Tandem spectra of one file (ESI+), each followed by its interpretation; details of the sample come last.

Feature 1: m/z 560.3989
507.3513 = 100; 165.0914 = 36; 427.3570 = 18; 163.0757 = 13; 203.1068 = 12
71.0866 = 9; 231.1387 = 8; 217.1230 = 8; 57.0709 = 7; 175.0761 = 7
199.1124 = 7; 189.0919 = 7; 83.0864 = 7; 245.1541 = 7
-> Fragments with one fitting formula: 83.0864 C6H11+, 71.0866 C5H11+, 57.0709 C4H9+. Tentative formulas, best first: C30H58NO6S+, score 0.08. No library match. Retention time: 393 s.

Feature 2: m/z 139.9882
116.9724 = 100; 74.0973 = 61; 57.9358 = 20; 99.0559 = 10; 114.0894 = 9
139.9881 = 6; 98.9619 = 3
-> No confident formula. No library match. Retention time: 395 s.

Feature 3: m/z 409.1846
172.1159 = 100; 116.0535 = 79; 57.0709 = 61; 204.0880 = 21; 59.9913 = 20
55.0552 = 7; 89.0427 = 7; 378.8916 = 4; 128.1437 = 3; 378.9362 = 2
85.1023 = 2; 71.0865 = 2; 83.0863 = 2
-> Fragments with one fitting formula: 57.0709 C4H9+, 55.0552 C4H7+. No confident formula. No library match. Retention time: 398 s.

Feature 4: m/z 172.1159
57.0710 = 100 "C4H9+"; 59.9914 = 32 "CH2NS+"; 116.0535 = 29 "C5H10NS+"; 172.1146 = 5 "precursor"
-> Ion C9H18NS+, likely [M+H]+ of C9H17NS; structure open. A better scan would help confirm this. Retention time: 398 s.
Candidates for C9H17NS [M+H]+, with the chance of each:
- 1-isothiocyanato-2,4,4-trimethylpentane, CC(CN=C=S)CC(C)(C)C, p=0.14
- CC(C)CCCCCN=C=S (in silico), p=0.06
- 1-isothiocyanatooctane, CCCCCCCCN=C=S, p=0.04
- something else, p=0.76

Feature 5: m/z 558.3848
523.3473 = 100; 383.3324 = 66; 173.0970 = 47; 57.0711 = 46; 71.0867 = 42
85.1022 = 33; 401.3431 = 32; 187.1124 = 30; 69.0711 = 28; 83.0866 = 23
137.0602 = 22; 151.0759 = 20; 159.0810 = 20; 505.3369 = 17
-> Losses from the precursor: H2O + NH3 to 523.3473. Fragments with one fitting formula: 85.1022 C6H13+, 83.0866 C6H11+. No confident formula. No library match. Retention time: 404 s.

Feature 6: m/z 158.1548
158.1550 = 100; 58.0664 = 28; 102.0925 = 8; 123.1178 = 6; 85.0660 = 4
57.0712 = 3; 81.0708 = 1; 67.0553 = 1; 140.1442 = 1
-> Losses from the precursor: H2O + NH3 to 123.1178, C4H8 to 102.0925. Fragments with one fitting formula: 102.0925 C5H12NO+. No confident formula. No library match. Retention time: 404 s.

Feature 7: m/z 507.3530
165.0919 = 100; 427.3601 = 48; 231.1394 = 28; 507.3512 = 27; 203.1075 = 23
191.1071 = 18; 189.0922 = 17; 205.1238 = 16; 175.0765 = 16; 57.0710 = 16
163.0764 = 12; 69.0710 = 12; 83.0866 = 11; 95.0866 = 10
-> Fragments with one fitting formula: 95.0866 C7H11+, 83.0866 C6H11+. Tentative formulas, best first: C30H51O4S+, score 0.10. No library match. Retention time: 409 s.

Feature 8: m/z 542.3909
507.3516 = 100 "C26H51O9+"; 165.0916 = 61 "C10H13O2+"; 427.3595 = 27; 203.1064 = 16 "C13H15O2+"; 163.0759 = 15 "C10H11O2+"
217.1231 = 14 "C14H17O2+"; 231.1383 = 12 "C15H19O2+"; 189.0920 = 12 "C12H13O2+"; 245.1546 = 9 "C16H21O2+"; 273.1857 = 8 "C18H25O2+"
57.0709 = 8 "C4H9+"; 199.1121 = 8 "C14H15O+"; 71.0865 = 8 "C5H11+"; 191.1067 = 8 "C12H15O2+"
-> Tentative composition C26H56NO10+. The call may need more than this one scan. Retention time: 410 s.
Candidates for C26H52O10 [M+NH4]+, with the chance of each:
- CC(=O)OCC(C)OCC(C)OCC(C)OCC(C)OCC(C)OCC(C)OCC(C)OCC(C)O (in silico), p=0.08
- CC(=O)OCCCOCCCOCCCOCCCOCCCOCCCOCCCOCCCO, p=0.05
- something else, p=0.87

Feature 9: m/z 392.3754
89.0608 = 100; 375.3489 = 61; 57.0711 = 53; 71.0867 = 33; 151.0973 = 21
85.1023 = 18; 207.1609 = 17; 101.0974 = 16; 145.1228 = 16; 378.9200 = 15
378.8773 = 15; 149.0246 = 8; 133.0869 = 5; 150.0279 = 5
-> Losses from the precursor: NH3 to 375.3489. Fragments with one fitting formula: 145.1228 C8H17O2+, 133.0869 C6H13O3+, 89.0608 C4H9O2+, 85.1023 C6H13+. No confident formula. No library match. Retention time: 411 s.

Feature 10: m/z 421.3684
421.3691 = 100 "precursor"; 403.3554 = 26; 375.3630 = 17 "C26H47O+"; 83.0499 = 16 "C5H7O+"; 57.0709 = 16 "C4H9+"
137.0599 = 14 "C8H9O2+"; 155.0700 = 13 "C8H11O3+"; 55.0551 = 13 "C4H7+"; 69.0708 = 12 "C5H9+"; 161.0958 = 12 "C11H13O+"
83.0864 = 11 "C6H11+"; 175.1119 = 7 "C12H15O+"; 71.0863 = 7 "C5H11+"; 95.0862 = 7 "C7H11+"
-> Ion formula C27H49O3+; adduct and structure open. Retention time: 415 s.

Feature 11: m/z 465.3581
465.3584 = 100 "precursor"; 153.0549 = 85 "C8H9O3+"; 199.0600 = 76 "C9H11O5+"; 71.0863 = 17 "C5H11+"; 57.0708 = 15 "C4H9+"
181.0491 = 14 "C9H9O4+"; 378.9057 = 12; 378.8645 = 9; 181.0856 = 8 "C10H13O3+"; 111.0445 = 8 "C6H7O2+"
85.1018 = 7 "C6H13+"; 69.0707 = 6 "C5H9+"; 223.1331 = 5 "C13H19O3+"; 167.0711 = 5 "C9H11O3+"
-> Tentative composition C28H49O5+. Retention time: 416 s.

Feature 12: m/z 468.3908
89.0606 = 100; 283.1759 = 88 "C12H27O7+"; 133.0862 = 48; 378.8923 = 24; 378.9352 = 13
177.1131 = 8; 223.1137 = 7; 169.0845 = 7
-> Ion C24H54NO7+, likely [M+NH4]+ of C24H50O7; structure open. Likely class: Organooxygen compounds. Retention time: 427 s.
Candidates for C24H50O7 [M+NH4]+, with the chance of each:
- Hexaethylene glycol monododecyl ether, CCCCCCCCCCCCOCCOCCOCCOCCOCCOCCO, p=0.15
- CCCCCCCCCCC(C)OCCOCCOCCOCCOCCOCCO (in silico), p=0.05
- CCCCCCCC(CCCC)OCCOCCOCCOCCOCCOCCO, p=0.04
- something else, p=0.76

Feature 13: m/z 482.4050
89.0606 = 100; 283.1756 = 67 "C12H27O7+"; 133.0865 = 40; 283.2636 = 23; 441.3005 = 16
177.1127 = 15; 465.3801 = 11 "C25H53O7+"; 91.9794 = 5; 57.0708 = 4; 415.0581 = 3
424.1929 = 3; 61.9843 = 3; 122.9291 = 3; 101.9820 = 3
-> Ion C25H56NO7+, likely [M+NH4]+ of C25H52O7; structure open. Likely class: Organooxygen compounds. Retention time: 432 s.
Candidates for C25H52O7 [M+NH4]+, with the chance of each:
- CCCCCCCCCCCCCOCCOCCOCCOCCOCCOCCO, p=0.28
- CCCCCCCCCCCC(C)OCCOCCOCCOCCOCCOCCO (in silico), p=0.06
- something else, p=0.66

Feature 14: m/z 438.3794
239.1488 = 100 "C10H23O6+"; 89.0604 = 89; 133.0860 = 38; 378.8953 = 14; 421.3521 = 7 "C23H49O6+"
378.9381 = 6; 239.1248 = 5; 227.2017 = 4 "C14H27O2+"; 362.3082 = 4; 272.2674 = 4
142.1053 = 4; 97.1034 = 3
-> Ion C23H52NO6+, likely [M+NH4]+ of C23H48O6; structure open. Likely class: Organooxygen compounds. Retention time: 440 s.
Candidates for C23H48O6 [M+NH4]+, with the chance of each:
- 2-[2-[2-[2-(2-tridecoxyethoxy)ethoxy]ethoxy]ethoxy]ethanol, CCCCCCCCCCCCCOCCOCCOCCOCCOCCO, p=0.13
- CCCCCCCCCCCC(C)OCCOCCOCCOCCOCCO (in silico), p=0.08
- CCCCCCCC(CCCCC)OCCOCCOCCOCCOCCO, p=0.03
- something else, p=0.76

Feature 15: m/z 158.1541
158.1540 = 100 "precursor"; 58.0661 = 26 "C3H8N+"; 102.0918 = 9 "C5H12NO+"; 123.1170 = 6 "C9H15+"; 85.0656 = 3 "C5H9O+"
57.0708 = 3 "C4H9+"; 81.0705 = 1
-> Likely 2,2,6,6-Tetramethyl-4-piperidinol, CC1(C)CC(O)CC(C)(C)N1 (C9H19NO, [M+H]+). Retention time: 447 s.
Candidates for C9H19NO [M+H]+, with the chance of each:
- 2,2,6,6-Tetramethyl-4-piperidinol, CC1(C)CC(O)CC(C)(C)N1, p=0.77
- something else, p=0.23

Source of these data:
Source: Garcinia hanburyi
Acquired on: Q Exactive
Material: leaves
Method: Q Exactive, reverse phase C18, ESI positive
Extract: ethyl acetate (100%)
Project: sdiv ecometabolomics toydataset
Repository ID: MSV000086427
